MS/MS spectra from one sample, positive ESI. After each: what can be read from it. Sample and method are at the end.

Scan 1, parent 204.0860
tall [>25%]:
72.0807 [C4H10N+], 126.0543 [C6H8NO2+], 138.0550 [C7H8NO2+], 144.0657 [C6H10NO3+]
medium [5-25%]:
55.0544 [C4H7+], 60.0445 [C2H6NO+], 73.0840, 81.0698 [C6H9+], 84.0444 [C4H6NO+], 95.0855 [C7H11+], 96.0441 [C5H6NO+], 97.0287 [C5H5O2+], 98.0598 [C5H8NO+], 109.0285 [C6H5O2+], 116.0704 [C5H10NO2+], 123.0804, 130.0499 [C5H8NO3+], 141.0904, 169.0857, 186.0758 [C8H12NO4+], 187.0967, 188.0686
Annotation?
Tentatively N-acetylglucosamine, CC(=O)NC1C(O)OC(CO)C(O)C1O or a related isomer (C8H15NO6, [M+H-H2O]+). Retention 2.4 min.
Ranked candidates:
  N-acetylglucosamine, CC(=O)NC1C(O)OC(CO)C(O)C1O as [M+H-H2O]+ 39%
  CC(=O)NC1C2OCC(O2)C(O)C1O as [M+H]+ 8%
  N-Acetyl-D-Mannosamine, CC(=O)NC(C=O)C(O)C(O)C(O)CO as [M+H-H2O]+ 5%
  CC(=O)NC1C(O)C(O)OC(CO)C1O as [M+H-H2O]+ 5%
  none of these 43%

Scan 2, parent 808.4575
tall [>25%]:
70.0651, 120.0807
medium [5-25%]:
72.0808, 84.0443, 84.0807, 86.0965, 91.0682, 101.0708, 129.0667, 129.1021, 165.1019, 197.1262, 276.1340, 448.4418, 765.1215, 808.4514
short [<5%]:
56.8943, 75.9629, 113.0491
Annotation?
By mass alone: 165.1019 C9H13N2O+, 129.1021 C6H13N2O+, 120.0807 C8H10N+, 101.0708 C4H9N2O+, 86.0965 C5H12N+, 84.0807 C5H10N+, 84.0443 C4H6NO+, 72.0808 C4H10N+, 70.0651 C4H8N+. Often a marker: 120.0807 (phenylalanine immonium), 84.0443 (glutamate or glutamine fragment), 70.0651 (proline immonium); isomers are possible. No formula scored well. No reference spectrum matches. Retention 3.8 min.

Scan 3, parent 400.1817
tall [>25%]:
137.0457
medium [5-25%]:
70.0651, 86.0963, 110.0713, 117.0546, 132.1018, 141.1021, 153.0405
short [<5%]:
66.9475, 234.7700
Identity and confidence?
By mass alone: 141.1021 C7H13N2O+, 137.0457 C5H5N4O+, 132.1018 C6H14NO2+, 117.0546 C5H9O3+, 110.0713 C5H8N3+, 86.0963 C5H12N+, 70.0651 C4H8N+. Often a marker: 110.0713 (histidine immonium), 86.0963 (leucine or isoleucine immonium), 70.0651 (proline immonium); isomers are possible. Candidate ion formulas, none certain: C16H26N5O7+ 0.16. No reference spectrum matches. Retention 1.1 min.

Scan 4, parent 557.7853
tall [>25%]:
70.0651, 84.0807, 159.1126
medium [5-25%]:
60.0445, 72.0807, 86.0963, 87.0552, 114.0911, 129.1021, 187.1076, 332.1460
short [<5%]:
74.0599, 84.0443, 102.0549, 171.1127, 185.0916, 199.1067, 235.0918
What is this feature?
By mass alone: 159.1126 C7H15N2O2+, 129.1021 C6H13N2O+, 114.0911 C6H12NO+, 87.0552 C3H7N2O+, 86.0963 C5H12N+, 84.0807 C5H10N+, 72.0807 C4H10N+, 70.0651 C4H8N+, 60.0445 C2H6NO+. Often a marker: 86.0963 (leucine or isoleucine immonium), 84.0807 (lysine or pipecolate immonium), 70.0651 (proline immonium); isomers are possible. No formula scored well. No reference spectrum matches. Retention 3.5 min.

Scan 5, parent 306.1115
tall [>25%]:
104.0527 [C4H10NS+], 133.0606 [C4H9N2O3+]
medium [5-25%]:
56.0498 [C3H6N+], 61.0108 [C2H5S+], 74.0237 [C2H4NO2+], 87.0551 [C3H7N2O+], 98.0602 [C5H8NO+], 116.0344 [C4H6NO3+], 146.0638 [C6H12NOS+], 174.0586 [C7H12NO2S+]
short [<5%]:
69.0700, 227.1566
Best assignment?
Tentatively N(alpha)-acetyl-methionyl-asparagine, CSCCC(NC(C)=O)C(=O)NC(CC(N)=O)C(=O)O or a related isomer (C11H19N3O5S, [M+H]+). Class: Carboxylic acids and derivatives. Retention 2.4 min.
Ranked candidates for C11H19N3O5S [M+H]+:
  N(alpha)-acetyl-methionyl-asparagine, CSCCC(NC(C)=O)C(=O)NC(CC(N)=O)C(=O)O 70%
  none of these 30%

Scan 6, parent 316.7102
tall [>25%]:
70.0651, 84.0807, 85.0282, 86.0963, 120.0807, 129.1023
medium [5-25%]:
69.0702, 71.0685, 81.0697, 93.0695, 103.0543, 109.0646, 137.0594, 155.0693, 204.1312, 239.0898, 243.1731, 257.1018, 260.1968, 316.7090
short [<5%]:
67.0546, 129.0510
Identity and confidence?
By mass alone: 109.0646 C7H9O+, 103.0543 C8H7+, 93.0695 C7H9+, 86.0963 C5H12N+, 85.0282 C4H5O2+, 84.0807 C5H10N+, 81.0697 C6H9+, 70.0651 C4H8N+, 69.0702 C5H9+. Often a marker: 86.0963 (leucine or isoleucine immonium), 84.0807 (lysine or pipecolate immonium), 70.0651 (proline immonium); isomers are possible. No formula scored well. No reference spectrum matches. Retention 3.3 min.

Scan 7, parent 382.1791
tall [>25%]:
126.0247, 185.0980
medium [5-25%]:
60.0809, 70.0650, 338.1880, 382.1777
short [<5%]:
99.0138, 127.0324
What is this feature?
Likely metal adduct ion. Retention 1.4 min.

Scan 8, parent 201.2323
tall [>25%]:
70.0651 [C4H8N+], 128.1434 [C8H18N+]
medium [5-25%]:
72.0807 [C4H10N+], 113.9632, 131.9743, 159.9692
short [<5%]:
59.0604, 88.8961, 114.0558, 132.0742, 141.9593
Identity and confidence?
Likely formula C12H28N2 ([M+H]+, ion C12H29N2+). Retention 1.0 min.

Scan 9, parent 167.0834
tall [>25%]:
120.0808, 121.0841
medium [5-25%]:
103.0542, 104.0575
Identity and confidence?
By mass alone: 120.0808 C8H10N+, 103.0542 C8H7+. Often a marker: 120.0808 (phenylalanine immonium); isomers are possible. No formula scored well. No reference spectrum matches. Retention 1.4 min.

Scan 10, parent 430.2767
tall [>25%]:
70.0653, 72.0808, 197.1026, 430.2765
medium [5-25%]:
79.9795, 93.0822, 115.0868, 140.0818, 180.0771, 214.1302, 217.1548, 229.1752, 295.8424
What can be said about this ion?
By mass alone: 140.0818 C6H10N3O+, 115.0868 C5H11N2O+, 72.0808 C4H10N+, 70.0653 C4H8N+. Often a marker: 70.0653 (proline immonium); isomers are possible. No formula scored well. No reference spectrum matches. Retention 1.9 min.

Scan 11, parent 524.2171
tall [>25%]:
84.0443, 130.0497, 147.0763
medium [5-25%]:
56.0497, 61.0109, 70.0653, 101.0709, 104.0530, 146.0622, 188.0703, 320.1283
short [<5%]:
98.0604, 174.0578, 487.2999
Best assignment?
By mass alone: 147.0763 C5H11N2O3+, 130.0497 C5H8NO3+, 101.0709 C4H9N2O+, 84.0443 C4H6NO+, 70.0653 C4H8N+, 56.0497 C3H6N+. Often a marker: 84.0443 (glutamate or glutamine fragment); isomers are possible. Candidate ion formulas, none certain: C23H34N5O7S+ 0.13. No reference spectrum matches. Retention 2.9 min.

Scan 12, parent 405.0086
tall [>25%]:
97.0283 [C5H5O2+], 261.1264
medium [5-25%]:
69.0336 [C4H5O+], 72.0444 [C3H6NO+], 88.0213, 132.0477, 262.1297, 359.1030
short [<5%]:
113.0342 [C4H5N2O2+], 124.0752, 142.0863, 159.0582
Identity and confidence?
Tentatively Uridine 5'-diphosphate, O=c1ccn(C2OC(COP(=O)(O)OP(=O)(O)O)C(O)C2O)c(=O)[nH]1 (C9H14N2O12P2, [M+H]+). Class: Pyrimidine nucleotides. Retention 2.8 min.
Ranked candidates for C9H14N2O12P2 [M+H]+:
  Uridine 5'-diphosphate, O=c1ccn(C2OC(COP(=O)(O)OP(=O)(O)O)C(O)C2O)c(=O)[nH]1 52%
  O=c1ccn(C2OC(COP(=O)(O)O)C(OP(=O)(O)O)C2O)c(=O)[nH]1 10%
  O=c1cc(P(=O)(O)O)n(C2OC(COP(=O)(O)O)C(O)C2O)c(=O)[nH]1 4%
  none of these 34%

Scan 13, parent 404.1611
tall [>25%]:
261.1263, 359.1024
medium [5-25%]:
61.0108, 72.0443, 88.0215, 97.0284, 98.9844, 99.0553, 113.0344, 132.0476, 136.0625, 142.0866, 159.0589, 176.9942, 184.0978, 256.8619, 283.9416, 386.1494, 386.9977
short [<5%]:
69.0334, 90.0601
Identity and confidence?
Neutral losses: C2H7N to 359.1024. By mass alone: 142.0866 C7H12NO2+, 113.0344 C4H5N2O2+, 99.0553 C4H7N2O+, 97.0284 C5H5O2+, 72.0443 C3H6NO+. Candidate ion formulas, none certain: C18H27N3NaO4S+ 0.22. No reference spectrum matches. Retention 2.2 min.

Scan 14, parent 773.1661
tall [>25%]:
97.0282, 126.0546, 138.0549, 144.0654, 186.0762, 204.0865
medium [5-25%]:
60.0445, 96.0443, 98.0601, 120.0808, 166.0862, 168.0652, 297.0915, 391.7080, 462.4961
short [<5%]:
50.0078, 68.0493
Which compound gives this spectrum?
By mass alone: 168.0652 C8H10NO3+, 166.0862 C9H12NO2+, 144.0654 C6H10NO3+, 138.0549 C7H8NO2+, 126.0546 C6H8NO2+, 120.0808 C8H10N+, 98.0601 C5H8NO+, 97.0282 C5H5O2+, 96.0443 C5H6NO+, 60.0445 C2H6NO+. No formula scored well. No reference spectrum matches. Retention 1.7 min.

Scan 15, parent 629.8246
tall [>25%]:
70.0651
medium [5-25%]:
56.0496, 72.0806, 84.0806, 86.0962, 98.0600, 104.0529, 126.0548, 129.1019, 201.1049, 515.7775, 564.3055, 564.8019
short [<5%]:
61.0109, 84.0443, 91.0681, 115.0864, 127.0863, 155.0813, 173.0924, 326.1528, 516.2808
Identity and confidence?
By mass alone: 129.1019 C6H13N2O+, 126.0548 C6H8NO2+, 98.0600 C5H8NO+, 86.0962 C5H12N+, 84.0806 C5H10N+, 72.0806 C4H10N+, 70.0651 C4H8N+, 56.0496 C3H6N+. Often a marker: 70.0651 (proline immonium); isomers are possible. No formula scored well. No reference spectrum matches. Retention 3.7 min.

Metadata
Sample origin: Mus musculus
Instrument: Q Exactive
Study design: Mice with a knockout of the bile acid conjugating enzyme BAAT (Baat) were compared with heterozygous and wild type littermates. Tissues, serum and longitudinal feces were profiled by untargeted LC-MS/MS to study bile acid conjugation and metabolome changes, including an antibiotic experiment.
Material: liver
Extract: 70% methanol
Genotype: wild type
Data set: BAAT knockout mouse metabolome
